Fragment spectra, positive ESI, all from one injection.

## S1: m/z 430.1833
Mz=81.0335 | ab=41 | ann=C5H5O+
Mz=84.0810 | ab=30
Mz=86.0965 | ab=192 | ann=C5H12N+
Mz=104.1070 | ab=695 | ann=C5H14NO+
Mz=124.9997 | ab=47 | ann=C2H6O4P+
Mz=136.0617 | ab=37
Mz=184.0733 | ab=999 | ann=C5H15NO4P+
Mz=185.0777 | ab=29
Mz=269.8951 | ab=28
Mz=380.1463 | ab=129 | ann=C15H27NO8P+
-> Ion formula probably C16H33NO10P+. Another ion of the same compound would help confirm this. Estimated probability 0.77. RT = 0.5 min

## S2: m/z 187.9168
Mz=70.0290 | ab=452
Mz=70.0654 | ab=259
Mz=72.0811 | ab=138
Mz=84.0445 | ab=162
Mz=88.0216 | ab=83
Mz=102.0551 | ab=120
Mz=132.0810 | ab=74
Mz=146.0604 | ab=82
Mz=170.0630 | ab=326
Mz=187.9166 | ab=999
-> No confident match or formula. RT = 0.5 min

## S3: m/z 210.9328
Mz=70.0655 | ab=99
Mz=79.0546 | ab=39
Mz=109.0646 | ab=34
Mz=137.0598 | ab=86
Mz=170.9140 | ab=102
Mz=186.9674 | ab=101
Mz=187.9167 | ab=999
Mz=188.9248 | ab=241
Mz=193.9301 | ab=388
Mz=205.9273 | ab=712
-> Reads as inorganic or metal-containing ion. Estimated probability 0.80. RT = 0.5 min

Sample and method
Organism or sample type: Mus musculus
Mass spectrometer: Q Exactive
Sample metadata: extract: methanol-water (1:1); method: C18 reverse phase, positive ESI, Q Exactive; material: kidney; sex: female
Data set: ABX 3D Mouse Plates 17-21
Accession: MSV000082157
